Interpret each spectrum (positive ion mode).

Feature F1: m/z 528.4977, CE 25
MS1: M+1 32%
[{85.0286, 1} (C4H5O2+) / {132.1201, 1} / {137.0962, 1} (C9H13O+) / {191.0321, 4} / {200.2003, 4} (C12H26NO+) / {272.2580, 20} (C16H34NO2+) / {283.2625, 22} (C18H35O2+) / {301.2210, 2} / {387.2834, 2} / {466.4611, 3} (C30H60NO2+ loss of C2H6O2) / {482.3546, 2} / {528.4984, 100} (precursor)]
Assignment: Ion formula probably C32H66NO4+. Retention 5.8 min.
Possible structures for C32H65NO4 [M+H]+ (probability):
CCCCCCCCCCCCCCCC(=O)OCCN(CCCCCCCCCC)CCOCCO (in silico), p=0.10
something else, p=0.90

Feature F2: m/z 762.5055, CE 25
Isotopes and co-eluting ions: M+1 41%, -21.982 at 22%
[{81.0705, 13} (C6H9+) / {91.0547, 15} (C7H7+) / {93.0702, 16} (C7H9+) / {95.0857, 18} (C7H11+) / {105.0701, 12} (C8H9+) / {119.0855, 13} (C9H11+) / {131.0854, 15} (C10H11+) / {143.0855, 12} (C11H11+) / {145.1006, 12} (C11H13+) / {169.1010, 12} (C13H13+) / {184.0730, 42} (C5H15NO4P+) / {313.2731, 48} (C19H37O3+) / {367.2845, 12} (C22H39O4+) / {621.4875, 100}]
Assignment: Composition C43H73NO8P+; not identified further. Class: Glycerophospholipids. Retention 6.0 min.

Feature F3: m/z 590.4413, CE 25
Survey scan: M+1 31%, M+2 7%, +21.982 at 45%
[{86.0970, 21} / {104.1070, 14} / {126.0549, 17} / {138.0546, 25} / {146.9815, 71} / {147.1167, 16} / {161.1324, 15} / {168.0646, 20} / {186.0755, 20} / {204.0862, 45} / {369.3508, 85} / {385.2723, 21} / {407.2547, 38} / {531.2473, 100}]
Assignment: Fragments with one fitting formula: 161.1324 C12H17+, 147.1167 C11H15+, 104.1070 C5H14NO+, 86.0970 C5H12N+. Retention 5.9 min.

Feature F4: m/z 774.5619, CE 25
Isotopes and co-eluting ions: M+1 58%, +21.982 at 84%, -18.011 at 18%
[{86.0968, 4} / {124.9997, 2} / {184.0730, 100} (C5H15NO4P+) / {313.2728, 5} (C19H37O3+) / {591.4224, 1} / {599.5015, 1} / {633.5016, 1} / {756.5518, 7} (C42H79NO8P+ loss of H2O) / {774.5672, 2} (precursor)]
Assignment: Probably PC 34:2;O, C42H80NO9P, as [M+H]+. Retention 5.9 min.

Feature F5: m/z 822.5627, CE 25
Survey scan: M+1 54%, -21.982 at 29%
[{86.0968, 4} (C5H12N+) / {124.9997, 2} / {184.0730, 100} (C5H15NO4P+) / {804.5530, 6} (C46H79NO8P+ loss of H2O) / {822.5683, 1} (precursor)]
Assignment: Probably PC 38:6;O, C46H80NO9P, as [M+H]+. Retention 5.7 min.

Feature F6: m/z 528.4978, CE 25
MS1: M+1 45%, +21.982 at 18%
[{132.1188, 1} / {132.1291, 1} / {146.1169, 1} (C7H16NO2+) / {200.2005, 3} (C12H26NO+) / {228.2323, 1} (C14H30NO+) / {255.2316, 3} (C16H31O2+) / {272.2575, 19} / {283.2624, 18} (C18H35O2+) / {290.2682, 1} (C16H36NO3+) / {300.2881, 3} / {301.2222, 1} / {387.2822, 1} / {466.4616, 3} (C30H60NO2+ loss of C2H6O2) / {528.4976, 100} (precursor)]
Assignment: Composition C32H66NO4+; not identified further. A better scan would help confirm this. Retention 5.7 min.

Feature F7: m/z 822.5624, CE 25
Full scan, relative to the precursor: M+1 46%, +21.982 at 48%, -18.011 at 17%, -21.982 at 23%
[{86.0968, 4} (C5H12N+) / {124.9997, 2} / {184.0729, 100} (C5H15NO4P+) / {337.2729, 2} / {338.2760, 4} / {339.2801, 3} / {386.2767, 2} / {387.2785, 1} / {639.4968, 5} / {763.4858, 3} / {804.5513, 6} / {822.5571, 3} (precursor)]
Assignment: C46H81NO9P+; most likely C46H80NO9P as [M+H]+. No structure assigned. Class: Glycerophospholipids. Retention 6.0 min.

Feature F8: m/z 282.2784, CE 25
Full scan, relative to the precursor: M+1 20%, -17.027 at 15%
[{81.0701, 5} (C6H9+) / {83.0859, 9} (C6H11+ loss of C12H25NO) / {95.0857, 7} (C7H11+ loss of C11H25NO) / {97.1014, 13} (C7H13+ loss of C11H23NO) / {109.1014, 6} (C8H13+ loss of C10H23NO) / {111.0803, 5} (C7H11O+ loss of C11H25N) / {111.1170, 9} (C8H15+ loss of C10H21NO) / {114.0913, 5} (C6H12NO+ loss of C12H24) / {121.1010, 5} (C9H13+ loss of C9H23NO) / {135.1166, 8} (C10H15+ loss of C8H21NO) / {149.1322, 8} (C11H17+ loss of C7H19NO) / {247.2414, 16} (C18H31+ loss of H2O + NH3) / {265.2517, 16} / {282.2783, 100} (precursor)]
Assignment: A weak lead: FA 18:1 amide, C18H35NO, [M+H]+. Retention 5.9 min.

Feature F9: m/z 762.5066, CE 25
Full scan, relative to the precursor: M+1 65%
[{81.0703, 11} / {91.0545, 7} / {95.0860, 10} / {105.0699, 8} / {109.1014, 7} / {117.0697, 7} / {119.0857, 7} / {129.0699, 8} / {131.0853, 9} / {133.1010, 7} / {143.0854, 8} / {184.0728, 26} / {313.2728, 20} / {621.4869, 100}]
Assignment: Composition C43H73NO8P+; not identified further. Retention 5.7 min.

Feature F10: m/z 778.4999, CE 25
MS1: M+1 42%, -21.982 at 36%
[{79.0547, 10} (C6H7+) / {81.0704, 10} (C6H9+) / {91.0545, 11} (C7H7+) / {93.0703, 13} (C7H9+) / {95.0858, 15} (C7H11+) / {109.1011, 11} (C8H13+) / {184.0731, 44} (C5H15NO4P+) / {262.1201, 10} (C11H21NO4P+) / {313.2729, 37} (C19H37O3+) / {517.3875, 31} (C32H53O5+) / {637.4817, 100} / {640.4006, 14} (C34H59NO8P+ loss of C9H14O) / {760.4874, 10} / {778.5003, 11} (precursor)]
Assignment: Composition C43H73NO9P+; not identified further. Class: Glycerophospholipids. Retention 6.0 min.

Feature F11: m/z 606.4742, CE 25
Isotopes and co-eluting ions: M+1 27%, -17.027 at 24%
[{81.0702, 6} (C6H9+) / {95.0856, 10} (C7H11+) / {104.1073, 10} (C5H14NO+) / {109.1013, 11} (C8H13+) / {121.1010, 6} (C9H13+) / {124.0061, 20} (C2H6NO3S+) / {184.0726, 19} (C9H12O4+•) / {334.2401, 100} (C17H36NO3S+) / {336.2390, 12} (C16H34NO6+) / {337.2736, 6} / {338.2354, 6} (C16H36NO4S+) / {352.2507, 99} (C17H38NO4S+) / {570.4542, 22} (C33H64NO4S+ loss of 2 H2O) / {588.4601, 63}]
Assignment: Ion formula probably C33H68NO6S+. Retention 5.9 min.

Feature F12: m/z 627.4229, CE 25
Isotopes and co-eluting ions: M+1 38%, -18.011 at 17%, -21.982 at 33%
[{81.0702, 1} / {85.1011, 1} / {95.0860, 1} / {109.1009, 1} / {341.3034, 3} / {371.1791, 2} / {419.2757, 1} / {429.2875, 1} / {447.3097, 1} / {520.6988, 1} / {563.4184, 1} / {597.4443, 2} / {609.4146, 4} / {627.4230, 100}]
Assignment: Ion formula probably C36H60NaO7+. A better scan would help confirm this. Retention 6.0 min.

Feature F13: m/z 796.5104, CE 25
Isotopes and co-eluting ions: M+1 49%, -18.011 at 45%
[{79.0546, 2} / {86.0968, 4} (C5H12N+) / {91.0542, 3} / {93.0702, 3} / {95.0857, 3} / {119.0854, 2} / {131.0857, 3} / {143.0855, 2} / {184.0729, 100} (C5H15NO4P+) / {313.2728, 6} / {613.4805, 4} / {621.4872, 12} / {637.4824, 2} / {720.4526, 2}]
Assignment: Ion formula probably C43H75NO10P+. Retention 5.7 min.

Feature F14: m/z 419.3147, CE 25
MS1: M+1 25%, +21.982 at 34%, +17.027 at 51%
[{85.1015, 61} (C6H13+) / {135.0805, 19} (C9H11O+) / {138.0633, 12} / {149.0231, 100} (C8H5O3+) / {167.0338, 13} (C8H7O4+) / {226.7750, 25} / {301.2141, 8} / {301.2455, 11} / {325.6688, 7}]
Assignment: C26H43O4+; most likely C26H42O4 as [M+H]+. No structure assigned. Class: Benzene and substituted derivatives. Retention 5.7 min.
Possible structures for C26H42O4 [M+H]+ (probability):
Diisononyl phthalate, CC(C)CCCCCCOC(=O)c1ccccc1C(=O)OCCCCCCC(C)C, p=0.30
Bis(3,5,5-trimethylhexyl) phthalate, CC(CCOC(=O)c1ccccc1C(=O)OCCC(C)CC(C)(C)C)CC(C)(C)C, p=0.06
Dinonyl phthalate, CCCCCCCCCOC(=O)c1ccccc1C(=O)OCCCCCCCCC, p=0.05
something else, p=0.59

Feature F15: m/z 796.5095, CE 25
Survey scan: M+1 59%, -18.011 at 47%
[{79.0548, 4} (C6H7+) / {81.0704, 6} (C6H9+) / {86.0968, 10} (C5H12N+) / {91.0546, 6} (C7H7+) / {95.0858, 7} (C7H11+) / {105.0702, 5} (C8H9+) / {117.0697, 5} (C9H9+) / {131.0853, 6} (C10H11+) / {146.9815, 5} / {184.0731, 100} (C5H15NO4P+) / {313.2726, 13} / {613.4801, 55} / {621.4874, 19} / {737.4724, 32}]
Assignment: Ion formula probably C43H75NO10P+. Retention 5.8 min.

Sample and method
Organism: Mus musculus
Instrument: Thermo Q Exactive Plus Orbitrap
This injection: genotype: wild type; method: positive mode, reversed phase C18; treatment: 24 h fasting then N-acetylcysteine; time: 3 h NAC; material: liver; chromatography: Reversed phase; ACQUITY UPLC CSH C18 (100 x 2.1mm,1.7um)
Study: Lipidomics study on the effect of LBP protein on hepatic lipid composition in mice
